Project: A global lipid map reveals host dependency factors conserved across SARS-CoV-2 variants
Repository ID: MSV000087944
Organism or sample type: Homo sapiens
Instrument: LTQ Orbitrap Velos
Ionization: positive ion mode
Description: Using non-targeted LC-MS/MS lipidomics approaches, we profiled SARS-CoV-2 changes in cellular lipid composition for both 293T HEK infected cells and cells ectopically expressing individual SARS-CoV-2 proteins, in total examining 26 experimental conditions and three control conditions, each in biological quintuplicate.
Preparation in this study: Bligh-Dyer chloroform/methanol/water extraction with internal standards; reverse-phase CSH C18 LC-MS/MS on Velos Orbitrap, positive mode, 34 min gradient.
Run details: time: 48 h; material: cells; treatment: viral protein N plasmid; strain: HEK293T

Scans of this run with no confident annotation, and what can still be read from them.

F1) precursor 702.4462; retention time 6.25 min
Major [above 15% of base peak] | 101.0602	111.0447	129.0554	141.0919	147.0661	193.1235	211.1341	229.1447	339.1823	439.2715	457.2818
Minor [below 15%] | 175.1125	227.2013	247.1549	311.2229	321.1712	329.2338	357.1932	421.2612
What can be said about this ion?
Ion C36H64NO12+, likely [M+NH4]+ of C36H60O12; structure open. (p = 0.77).
Assigned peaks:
- 101.0602 C5H9O2+
- 111.0447 C6H7O2+
- 129.0554 C6H9O3+
- 141.0919 C8H13O2+
- 147.0661 C6H11O4+
- 175.1125 C12H15O+
- 193.1235 C12H17O2+
- 211.1341 C12H19O3+
- 227.2013 C14H27O2+
- 229.1447 C12H21O4+
- 247.1549 C12H23O5+
- 311.2229 C18H31O4+
- 321.1712 C18H25O5+
- 329.2338 C18H33O5+
- 339.1823 C18H27O6+
- 357.1932 C18H29O7+
- 421.2612 C24H37O6+
- 439.2715 C24H39O7+
- 457.2818 C24H41O8+

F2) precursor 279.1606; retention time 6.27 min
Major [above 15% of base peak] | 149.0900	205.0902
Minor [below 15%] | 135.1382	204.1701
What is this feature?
Best ion formula, uncertain: C16H23O4+. Some main peaks are unassigned, so the spectrum may be mixed.

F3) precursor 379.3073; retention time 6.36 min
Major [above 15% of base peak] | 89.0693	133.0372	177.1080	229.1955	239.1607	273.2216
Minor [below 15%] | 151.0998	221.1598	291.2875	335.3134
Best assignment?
Composition C20H43O6+; not identified further. This scan alone may not settle the call. Some main peaks are unassigned, so the spectrum may be mixed.

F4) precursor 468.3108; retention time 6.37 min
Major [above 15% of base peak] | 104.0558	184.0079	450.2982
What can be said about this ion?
Composition C22H47NO7P+; not identified further. This scan alone may not settle the call.

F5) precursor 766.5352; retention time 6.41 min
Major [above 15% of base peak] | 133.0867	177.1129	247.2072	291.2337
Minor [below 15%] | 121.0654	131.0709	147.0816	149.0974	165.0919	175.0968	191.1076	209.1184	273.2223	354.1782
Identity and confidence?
[M+NH4]+ of C39H72O13; a weak lead is CCCCCCCCCc1ccc(OCCOCCOCCOCCOCCOCCOCCOCCOCCOCCOCCOCCO)cc1 or something close to it. Likely class: Phenol ethers. (p = 0.52).
Structure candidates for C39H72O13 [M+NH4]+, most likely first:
- CCCCCCCCCc1ccc(OCCOCCOCCOCCOCCOCCOCCOCCOCCOCCOCCOCCO)cc1: 0.36
- CCC(C)CCC(CC)c1ccc(OCCOCCOCCOCCOCCOCCOCCOCCOCCOCCOCCOCCO)cc1: 0.04
- CCCCCCC(C)(C)c1ccc(OCCOCCOCCOCCOCCOCCOCCOCCOCCOCCOCCOCCO)cc1: 0.03
- something else: 0.57
Assigned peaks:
- 121.0654 C8H9O+
- 131.0709 C6H11O3+
- 133.0867 C6H13O3+
- 147.0816 C10H11O+
- 149.0974 C10H13O+
- 165.0919 C10H13O2+
- 175.0968 C8H15O4+
- 177.1129 C8H17O4+
- 191.1076 C12H15O2+
- 209.1184 C12H17O3+
- 247.2072 C17H27O+
- 273.2223 C19H29O+
- 291.2337 C19H31O2+
- 354.1782 C14H28NO9+

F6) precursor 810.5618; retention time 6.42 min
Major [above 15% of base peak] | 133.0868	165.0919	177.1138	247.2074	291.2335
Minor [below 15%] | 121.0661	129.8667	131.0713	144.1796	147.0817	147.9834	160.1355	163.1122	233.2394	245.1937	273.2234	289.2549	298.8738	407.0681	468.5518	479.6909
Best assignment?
[M+NH4]+ of C41H76O14; a weak lead is CCCCCCCCCc1ccc(OCCOCCOCCOCCOCCOCCOCCOCCOCCOCCOCCOCCOCCO)cc1 or something close to it. Likely class: Phenol ethers. (p = 0.52).
Structure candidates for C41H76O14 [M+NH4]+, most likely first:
- CCCCCCCCCc1ccc(OCCOCCOCCOCCOCCOCCOCCOCCOCCOCCOCCOCCOCCO)cc1: 0.38
- CCC(C)CCC(CC)c1ccc(OCCOCCOCCOCCOCCOCCOCCOCCOCCOCCOCCOCCOCCO)cc1: 0.06
- CCCCCCC(C)(C)c1ccc(OCCOCCOCCOCCOCCOCCOCCOCCOCCOCCOCCOCCOCCO)cc1: 0.05
- CCCCCC(C)(CC)c1ccc(OCCOCCOCCOCCOCCOCCOCCOCCOCCOCCOCCOCCOCCO)cc1: 0.04
- something else: 0.47
Assigned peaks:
- 121.0661 C8H9O+
- 131.0713 C6H11O3+
- 133.0868 C6H13O3+
- 147.0817 C10H11O+
- 163.1122 C11H15O+
- 165.0919 C10H13O2+
- 177.1138 C8H17O4+
- 247.2074 C17H27O+
- 273.2234 C19H29O+
- 289.2549 C20H33O+
- 291.2335 C19H31O2+

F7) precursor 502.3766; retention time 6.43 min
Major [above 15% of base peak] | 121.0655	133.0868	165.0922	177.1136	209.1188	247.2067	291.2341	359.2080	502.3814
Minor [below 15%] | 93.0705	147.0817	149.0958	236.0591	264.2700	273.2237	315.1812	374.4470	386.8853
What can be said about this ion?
[M+NH4]+ of C27H48O7; a weak lead is CCCCCCCCCc1ccc(OCCOCCOCCOCCOCCOCCO)cc1 or something close to it. Likely class: Benzene and substituted derivatives. (p = 0.51).
Structure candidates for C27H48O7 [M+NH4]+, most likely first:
- CCCCCCCCCc1ccc(OCCOCCOCCOCCOCCOCCO)cc1: 0.37
- CCCCCCC(C)(C)c1ccc(OCCOCCOCCOCCOCCOCCO)cc1: 0.29
- CCC(C)CCC(CC)c1ccc(OCCOCCOCCOCCOCCOCCO)cc1: 0.04
- something else: 0.30
Assigned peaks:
- 93.0705 C7H9+
- 121.0655 C8H9O+
- 147.0817 C10H11O+
- 165.0922 C10H13O2+
- 209.1188 C12H17O3+
- 247.2067 C17H27O+
- 264.2700 C18H34N+
- 273.2237 C19H29O+
- 315.1812 C16H27O6+ (C11H25NO lost)
- 359.2080 C18H31O7+ (C9H21N lost)
- 502.3814 C27H52NO7+ precursor

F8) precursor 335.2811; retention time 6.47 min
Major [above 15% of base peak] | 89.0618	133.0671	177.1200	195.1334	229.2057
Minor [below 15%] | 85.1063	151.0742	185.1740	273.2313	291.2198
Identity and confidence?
Composition C18H39O5+; not identified further. This scan alone may not settle the call. Some main peaks are unassigned, so the spectrum may be mixed.

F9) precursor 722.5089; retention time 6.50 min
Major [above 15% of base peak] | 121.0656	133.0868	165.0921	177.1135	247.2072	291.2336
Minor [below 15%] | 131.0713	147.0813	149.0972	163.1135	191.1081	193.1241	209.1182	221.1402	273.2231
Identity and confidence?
[M+NH4]+ of C37H68O12; a weak lead is CCCCCCCCCc1ccc(OCCOCCOCCOCCOCCOCCOCCOCCOCCOCCOCCO)cc1 or something close to it. (p = 0.53).
Structure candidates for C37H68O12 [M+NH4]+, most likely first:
- CCCCCCCCCc1ccc(OCCOCCOCCOCCOCCOCCOCCOCCOCCOCCOCCO)cc1: 0.39
- CCCCCCC(C)(C)c1ccc(OCCOCCOCCOCCOCCOCCOCCOCCOCCOCCOCCO)cc1: 0.05
- CCC(C)CCC(CC)c1ccc(OCCOCCOCCOCCOCCOCCOCCOCCOCCOCCOCCO)cc1: 0.05
- CCCCCC(C)(CC)c1ccc(OCCOCCOCCOCCOCCOCCOCCOCCOCCOCCOCCO)cc1: 0.04
- something else: 0.47
Assigned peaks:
- 121.0656 C8H9O+
- 131.0713 C6H11O3+
- 133.0868 C6H13O3+
- 147.0813 C10H11O+
- 149.0972 C10H13O+
- 163.1135 C11H15O+
- 165.0921 C10H13O2+
- 177.1135 C8H17O4+
- 191.1081 C12H15O2+
- 193.1241 C12H17O2+
- 209.1182 C12H17O3+
- 221.1402 C10H21O5+
- 247.2072 C17H27O+
- 273.2231 C19H29O+
- 291.2336 C19H31O2+

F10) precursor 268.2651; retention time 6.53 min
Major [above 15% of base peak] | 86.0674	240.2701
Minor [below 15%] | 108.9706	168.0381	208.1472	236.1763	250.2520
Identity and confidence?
Best ion formula, uncertain: C17H34NO+. This scan alone may not settle the call. Some main peaks are unassigned, so the spectrum may be mixed.

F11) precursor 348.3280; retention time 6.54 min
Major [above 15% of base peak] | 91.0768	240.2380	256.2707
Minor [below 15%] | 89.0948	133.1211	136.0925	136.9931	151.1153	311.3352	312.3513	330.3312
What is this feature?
Best ion formula, uncertain: C23H42NO+. This scan alone may not settle the call. Some main peaks are unassigned, so the spectrum may be mixed.

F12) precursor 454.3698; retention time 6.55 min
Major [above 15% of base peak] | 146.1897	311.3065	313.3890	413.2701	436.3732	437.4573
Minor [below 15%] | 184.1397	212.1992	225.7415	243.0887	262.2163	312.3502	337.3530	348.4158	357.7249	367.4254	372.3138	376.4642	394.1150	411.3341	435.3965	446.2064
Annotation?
Best ion formula, uncertain: C30H48NO2+. This scan alone may not settle the call. Some main peaks are unassigned, so the spectrum may be mixed.

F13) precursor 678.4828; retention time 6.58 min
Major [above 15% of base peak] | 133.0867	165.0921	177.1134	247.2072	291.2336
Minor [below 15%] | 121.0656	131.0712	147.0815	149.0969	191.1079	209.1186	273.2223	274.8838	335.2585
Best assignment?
[M+NH4]+ of C35H64O11; a weak lead is CCCCCCCCCc1ccc(OCCOCCOCCOCCOCCOCCOCCOCCOCCOCCO)cc1 or something close to it. Likely class: Phenol ethers. (p = 0.53).
Structure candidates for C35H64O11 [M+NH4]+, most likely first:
- CCCCCCCCCc1ccc(OCCOCCOCCOCCOCCOCCOCCOCCOCCOCCO)cc1: 0.34
- CC(C)CC(C)CC(C)c1ccc(OCCOCCOCCOCCOCCOCCOCCOCCOCCOCCO)cc1: 0.06
- CCC(C)CCC(CC)c1ccc(OCCOCCOCCOCCOCCOCCOCCOCCOCCOCCO)cc1: 0.06
- CCCCCCC(C)(C)c1ccc(OCCOCCOCCOCCOCCOCCOCCOCCOCCOCCO)cc1: 0.04
- CC(C)CCCCCCc1ccc(OCCOCCOCCOCCOCCOCCOCCOCCOCCOCCO)cc1: 0.03
- something else: 0.47
Assigned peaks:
- 121.0656 C8H9O+
- 131.0712 C6H11O3+
- 133.0867 C6H13O3+
- 147.0815 C10H11O+
- 149.0969 C10H13O+
- 165.0921 C10H13O2+
- 177.1134 C8H17O4+
- 191.1079 C12H15O2+
- 209.1186 C12H17O3+
- 247.2072 C17H27O+
- 273.2223 C19H29O+
- 291.2336 C19H31O2+

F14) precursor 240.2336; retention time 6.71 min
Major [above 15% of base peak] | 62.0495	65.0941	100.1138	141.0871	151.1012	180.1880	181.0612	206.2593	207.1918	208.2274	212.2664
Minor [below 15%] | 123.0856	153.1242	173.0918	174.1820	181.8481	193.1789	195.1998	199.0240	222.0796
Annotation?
Best ion formula, uncertain: C15H30NO+. This scan alone may not settle the call. Some main peaks are unassigned, so the spectrum may be mixed.

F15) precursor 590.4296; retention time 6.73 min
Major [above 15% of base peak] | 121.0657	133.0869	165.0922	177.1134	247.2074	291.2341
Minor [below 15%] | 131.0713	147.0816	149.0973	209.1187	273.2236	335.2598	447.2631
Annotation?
[M+NH4]+ of C31H56O9; a weak lead is CCCCCCCCCc1ccc(OCCOCCOCCOCCOCCOCCOCCOCCO)cc1 or something close to it. (p = 0.52).
Structure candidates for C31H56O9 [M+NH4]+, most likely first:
- CCCCCCCCCc1ccc(OCCOCCOCCOCCOCCOCCOCCOCCO)cc1: 0.32
- CCCCCCC(C)(C)c1ccc(OCCOCCOCCOCCOCCOCCOCCOCCO)cc1: 0.06
- CCC(C)CCC(CC)c1ccc(OCCOCCOCCOCCOCCOCCOCCOCCO)cc1: 0.04
- CCCCC(CCCC)c1ccc(OCCOCCOCCOCCOCCOCCOCCOCCO)cc1: 0.04
- CCCCCC(C)(CC)c1ccc(OCCOCCOCCOCCOCCOCCOCCOCCO)cc1: 0.03
- something else: 0.51
Assigned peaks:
- 121.0657 C8H9O+
- 131.0713 C6H11O3+
- 147.0816 C10H11O+
- 149.0973 C10H13O+
- 165.0922 C10H13O2+
- 209.1187 C12H17O3+
- 247.2074 C17H27O+
- 273.2236 C19H29O+
- 291.2341 C19H31O2+
